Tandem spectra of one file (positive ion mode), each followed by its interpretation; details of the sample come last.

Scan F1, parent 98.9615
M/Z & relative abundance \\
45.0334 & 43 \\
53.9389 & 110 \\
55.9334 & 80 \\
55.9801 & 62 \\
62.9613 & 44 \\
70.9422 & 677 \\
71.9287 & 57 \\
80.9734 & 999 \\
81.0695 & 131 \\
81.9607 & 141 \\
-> Reads as inorganic or metal-containing ion.

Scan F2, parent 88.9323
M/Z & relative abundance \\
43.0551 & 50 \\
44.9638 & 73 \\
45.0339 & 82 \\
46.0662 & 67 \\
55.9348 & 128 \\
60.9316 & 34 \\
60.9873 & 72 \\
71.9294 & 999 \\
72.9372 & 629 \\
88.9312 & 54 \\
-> Reads as inorganic or metal-containing ion.

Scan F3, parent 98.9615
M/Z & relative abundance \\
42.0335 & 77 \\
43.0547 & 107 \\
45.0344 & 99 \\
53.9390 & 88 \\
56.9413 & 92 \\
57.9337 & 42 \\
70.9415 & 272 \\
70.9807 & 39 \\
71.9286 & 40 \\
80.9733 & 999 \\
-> Reads as inorganic or metal-containing ion.

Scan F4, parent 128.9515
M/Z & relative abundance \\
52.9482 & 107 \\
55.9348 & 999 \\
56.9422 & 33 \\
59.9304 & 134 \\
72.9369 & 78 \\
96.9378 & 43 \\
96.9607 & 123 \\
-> Reads as inorganic or metal-containing ion.

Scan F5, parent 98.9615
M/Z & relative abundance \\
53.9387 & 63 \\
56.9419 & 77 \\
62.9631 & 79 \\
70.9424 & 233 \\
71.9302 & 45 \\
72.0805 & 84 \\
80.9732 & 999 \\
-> Reads as inorganic or metal-containing ion.

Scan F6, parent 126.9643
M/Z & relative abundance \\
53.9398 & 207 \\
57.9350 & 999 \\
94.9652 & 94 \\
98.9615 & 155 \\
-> Reads as inorganic or metal-containing ion.

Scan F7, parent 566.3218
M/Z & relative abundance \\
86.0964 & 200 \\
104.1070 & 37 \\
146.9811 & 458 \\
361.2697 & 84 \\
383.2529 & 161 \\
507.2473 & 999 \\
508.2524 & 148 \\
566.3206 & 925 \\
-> Precursor loses C3H9N to 507.2473. Assigned ions: 507.2473 C25H41NaO7P+, 146.9811 C2H5NaO4P+. Likely the lipid LPC 20:4 (C28H50NO7P, [M+Na]+).

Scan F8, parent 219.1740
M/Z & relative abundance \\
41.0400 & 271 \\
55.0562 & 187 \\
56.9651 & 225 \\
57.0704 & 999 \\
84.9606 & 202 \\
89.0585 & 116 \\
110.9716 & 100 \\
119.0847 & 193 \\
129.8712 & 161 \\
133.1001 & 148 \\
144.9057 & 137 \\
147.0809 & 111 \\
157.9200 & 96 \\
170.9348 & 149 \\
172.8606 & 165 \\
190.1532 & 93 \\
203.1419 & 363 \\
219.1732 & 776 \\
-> Peaks explained: 203.1419 C14H19O+, 147.0809 C10H11O+, 133.1001 C10H13+, 119.0847 C9H11+, 57.0704 C4H9+. C15H23O+; most likely C15H22O as [M+H]+. No structure assigned.

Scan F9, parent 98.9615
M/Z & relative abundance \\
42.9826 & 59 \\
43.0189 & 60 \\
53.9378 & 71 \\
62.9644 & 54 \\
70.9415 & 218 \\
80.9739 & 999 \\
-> Reads as inorganic or metal-containing ion.

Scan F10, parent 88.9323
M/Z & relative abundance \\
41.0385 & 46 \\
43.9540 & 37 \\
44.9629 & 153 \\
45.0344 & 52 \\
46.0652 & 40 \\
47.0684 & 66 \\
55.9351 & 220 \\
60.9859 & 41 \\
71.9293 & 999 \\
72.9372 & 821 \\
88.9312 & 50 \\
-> Reads as inorganic or metal-containing ion.

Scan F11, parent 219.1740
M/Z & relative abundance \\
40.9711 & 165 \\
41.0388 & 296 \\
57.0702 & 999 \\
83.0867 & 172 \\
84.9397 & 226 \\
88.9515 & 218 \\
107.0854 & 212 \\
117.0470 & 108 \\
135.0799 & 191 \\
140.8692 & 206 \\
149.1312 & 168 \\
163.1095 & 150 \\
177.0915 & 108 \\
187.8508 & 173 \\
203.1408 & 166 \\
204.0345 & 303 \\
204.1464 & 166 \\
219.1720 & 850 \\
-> By mass alone: 107.0854 C8H11+, 57.0702 C4H9+, 41.0388 C3H5+. Formula: undetermined. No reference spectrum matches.

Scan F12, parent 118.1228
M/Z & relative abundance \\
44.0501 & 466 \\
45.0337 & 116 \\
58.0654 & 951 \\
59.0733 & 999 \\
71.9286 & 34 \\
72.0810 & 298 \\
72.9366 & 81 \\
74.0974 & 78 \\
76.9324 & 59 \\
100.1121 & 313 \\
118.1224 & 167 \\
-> Precursor loses H2O to 100.1121, C2H6O to 72.0810. Main product ions: 100.1121 C6H14N+, 72.0810 C4H10N+, 58.0654 C3H8N+, 45.0337 C2H5O+, 44.0501 C2H6N+. [M+H]+ of C6H15NO, probably N,N-Diethylethanolamine, CCN(CC)CCO. Likely class: Organonitrogen compounds.
Structure candidates for C6H15NO [M+H]+, most likely first: N,N-Diethylethanolamine, CCN(CC)CCO, p=80%; not listed, p=20%

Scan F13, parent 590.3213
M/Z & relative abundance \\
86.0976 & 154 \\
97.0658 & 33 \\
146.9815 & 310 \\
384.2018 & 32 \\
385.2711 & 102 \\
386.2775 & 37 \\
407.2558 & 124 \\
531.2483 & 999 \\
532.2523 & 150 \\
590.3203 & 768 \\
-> Precursor loses C3H9N to 531.2483. Peaks explained: 531.2483 C27H41NaO7P+, 146.9815 C2H5NaO4P+. Tentatively the lipid LPC 22:6 (C30H50NO7P, [M+Na]+).

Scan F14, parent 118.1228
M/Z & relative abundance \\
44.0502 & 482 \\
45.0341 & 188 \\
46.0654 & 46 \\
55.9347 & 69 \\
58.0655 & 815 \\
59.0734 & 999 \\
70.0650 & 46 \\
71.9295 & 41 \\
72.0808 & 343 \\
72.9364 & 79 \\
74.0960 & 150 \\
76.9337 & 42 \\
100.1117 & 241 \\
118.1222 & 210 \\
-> Precursor loses H2O to 100.1117, C2H6O to 72.0808. Assigned ions: 58.0655 C3H8N+, 44.0502 C2H6N+. [M+H]+ of C6H15NO, probably N,N-Diethylethanolamine, CCN(CC)CCO. Likely class: Organonitrogen compounds.
Structure candidates for C6H15NO [M+H]+, most likely first: N,N-Diethylethanolamine, CCN(CC)CCO, p=80%; not listed, p=20%

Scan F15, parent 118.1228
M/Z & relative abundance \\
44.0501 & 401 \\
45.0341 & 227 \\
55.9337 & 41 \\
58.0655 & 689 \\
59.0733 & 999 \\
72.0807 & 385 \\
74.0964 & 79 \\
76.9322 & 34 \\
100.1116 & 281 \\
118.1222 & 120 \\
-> Precursor loses H2O to 100.1116, C2H6O to 72.0807. Assigned ions: 100.1116 C6H14N+, 74.0964 C4H12N+, 72.0807 C4H10N+, 58.0655 C3H8N+, 45.0341 C2H5O+, 44.0501 C2H6N+. [M+H]+ of C6H15NO, probably N,N-Diethylethanolamine, CCN(CC)CCO. Likely class: Organonitrogen compounds.
Structure candidates for C6H15NO [M+H]+, most likely first: N,N-Diethylethanolamine, CCN(CC)CCO, p=80%; not listed, p=20%

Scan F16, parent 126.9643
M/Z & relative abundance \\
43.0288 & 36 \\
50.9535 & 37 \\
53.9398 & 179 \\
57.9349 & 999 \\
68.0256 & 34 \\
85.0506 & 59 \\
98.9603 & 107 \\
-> Reads as inorganic or metal-containing ion.

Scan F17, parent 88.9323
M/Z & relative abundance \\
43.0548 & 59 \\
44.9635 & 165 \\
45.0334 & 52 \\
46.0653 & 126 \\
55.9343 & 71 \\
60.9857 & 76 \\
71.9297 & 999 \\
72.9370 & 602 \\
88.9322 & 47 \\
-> Reads as inorganic or metal-containing ion.

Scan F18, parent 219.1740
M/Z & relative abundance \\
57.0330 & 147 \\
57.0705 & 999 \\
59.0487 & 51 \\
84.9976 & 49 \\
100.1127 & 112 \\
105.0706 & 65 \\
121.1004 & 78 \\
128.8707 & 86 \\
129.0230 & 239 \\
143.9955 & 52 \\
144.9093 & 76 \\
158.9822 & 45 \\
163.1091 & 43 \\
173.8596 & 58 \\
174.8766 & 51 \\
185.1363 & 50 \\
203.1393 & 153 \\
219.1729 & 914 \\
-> C15H23O+; most likely C15H22O as [M+H]+. No structure assigned.

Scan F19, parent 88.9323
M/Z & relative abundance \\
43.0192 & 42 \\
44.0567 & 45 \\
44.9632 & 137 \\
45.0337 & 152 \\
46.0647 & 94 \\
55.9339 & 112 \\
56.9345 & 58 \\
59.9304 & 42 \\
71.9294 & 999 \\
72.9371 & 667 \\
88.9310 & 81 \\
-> Reads as inorganic or metal-containing ion.

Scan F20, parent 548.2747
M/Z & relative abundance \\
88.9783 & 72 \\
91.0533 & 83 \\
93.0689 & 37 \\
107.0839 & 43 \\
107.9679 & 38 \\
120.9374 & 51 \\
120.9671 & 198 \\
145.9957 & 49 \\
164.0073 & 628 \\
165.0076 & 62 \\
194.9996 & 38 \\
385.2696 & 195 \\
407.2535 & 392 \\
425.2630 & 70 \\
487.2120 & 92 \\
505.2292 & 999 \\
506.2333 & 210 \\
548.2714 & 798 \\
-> Precursor loses C2H8NO4P to 407.2535. Peaks explained: 505.2292 C25H39NaO7P+, 164.0073 C2H8NNaO4P+, 91.0533 C7H7+. Tentatively the lipid LPE 22:6 (C27H44NO7P, [M+Na]+).

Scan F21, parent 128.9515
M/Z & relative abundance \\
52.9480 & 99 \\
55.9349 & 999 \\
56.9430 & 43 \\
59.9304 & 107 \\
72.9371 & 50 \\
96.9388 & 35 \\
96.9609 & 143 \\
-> Reads as inorganic or metal-containing ion.

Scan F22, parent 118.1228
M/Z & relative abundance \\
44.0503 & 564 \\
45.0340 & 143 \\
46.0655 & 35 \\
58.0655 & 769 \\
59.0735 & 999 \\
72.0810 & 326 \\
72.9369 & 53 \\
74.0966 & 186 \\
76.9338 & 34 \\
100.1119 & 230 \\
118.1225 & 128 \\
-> Precursor loses H2O to 100.1119, C2H6O to 72.0810. Fragment formulas: 72.0810 C4H10N+, 58.0655 C3H8N+, 44.0503 C2H6N+. [M+H]+ of C6H15NO, probably N,N-Diethylethanolamine, CCN(CC)CCO. Likely class: Organonitrogen compounds.
Structure candidates for C6H15NO [M+H]+, most likely first: N,N-Diethylethanolamine, CCN(CC)CCO, p=80%; not listed, p=20%

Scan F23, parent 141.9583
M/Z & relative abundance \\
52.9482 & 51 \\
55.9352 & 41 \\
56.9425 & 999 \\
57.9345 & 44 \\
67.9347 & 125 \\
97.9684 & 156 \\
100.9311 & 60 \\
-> Reads as inorganic or metal-containing ion.

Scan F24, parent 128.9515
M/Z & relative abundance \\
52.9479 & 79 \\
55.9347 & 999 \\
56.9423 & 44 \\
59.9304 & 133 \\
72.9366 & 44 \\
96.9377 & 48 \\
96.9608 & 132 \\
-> Reads as inorganic or metal-containing ion.

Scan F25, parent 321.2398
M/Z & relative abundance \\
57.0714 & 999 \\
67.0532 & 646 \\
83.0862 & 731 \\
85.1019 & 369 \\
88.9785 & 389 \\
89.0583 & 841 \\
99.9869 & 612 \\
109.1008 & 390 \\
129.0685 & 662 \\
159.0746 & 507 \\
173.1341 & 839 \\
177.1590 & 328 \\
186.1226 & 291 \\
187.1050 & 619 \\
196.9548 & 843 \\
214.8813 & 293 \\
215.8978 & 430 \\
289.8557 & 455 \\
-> By mass alone: 109.1008 C8H13+, 85.1019 C6H13+, 83.0862 C6H11+. Formula: undetermined. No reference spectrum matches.

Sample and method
Organism or sample type: Homo sapiens
Mass spectrometer: 6545 Q-TOF LC/MS
Data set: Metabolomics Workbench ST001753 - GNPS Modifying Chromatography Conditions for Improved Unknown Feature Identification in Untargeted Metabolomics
Keywords: GNPS
